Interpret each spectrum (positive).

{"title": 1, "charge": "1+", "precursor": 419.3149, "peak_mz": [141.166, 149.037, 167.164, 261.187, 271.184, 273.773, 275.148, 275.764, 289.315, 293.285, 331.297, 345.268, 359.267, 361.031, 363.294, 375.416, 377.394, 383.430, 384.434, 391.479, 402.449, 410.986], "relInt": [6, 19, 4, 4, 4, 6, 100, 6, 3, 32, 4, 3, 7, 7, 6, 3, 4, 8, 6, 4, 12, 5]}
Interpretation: Ion formula probably C26H43O4+. Observed at 81.3 min.

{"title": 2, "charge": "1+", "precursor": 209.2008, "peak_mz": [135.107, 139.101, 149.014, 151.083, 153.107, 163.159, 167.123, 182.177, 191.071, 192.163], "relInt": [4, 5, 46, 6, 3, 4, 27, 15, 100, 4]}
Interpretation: The ion is C13H25N2+. This scan alone may not settle the call. Much of the strong signal is not assigned to this ion. Observed at 81.4 min.

{"title": 3, "charge": "1+", "precursor": 815.6978, "peak_mz": [184.028, 184.898, 630.819, 741.664, 755.677, 757.779, 779.853, 797.809, 798.753], "relInt": [100, 5, 4, 3, 8, 4, 3, 50, 3], "assignment": ["C8H9O3P+•", "", "", "", "C45H92N2O4P+ loss of C2H4O2", "", "", "", ""]}
Interpretation: Tentatively the lipid SM 42:1;O2 (C47H95N2O6P, [M+H]+). (p = 0.62). Observed at 81.4 min.

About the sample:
Organism or sample type: Homo sapiens
Acquired on: LTQ Orbitrap Velos
Time: 24 h
Method: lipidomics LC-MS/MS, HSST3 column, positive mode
Treatment: icMERS-CoV infection
Material: primary lung fibroblasts
Project: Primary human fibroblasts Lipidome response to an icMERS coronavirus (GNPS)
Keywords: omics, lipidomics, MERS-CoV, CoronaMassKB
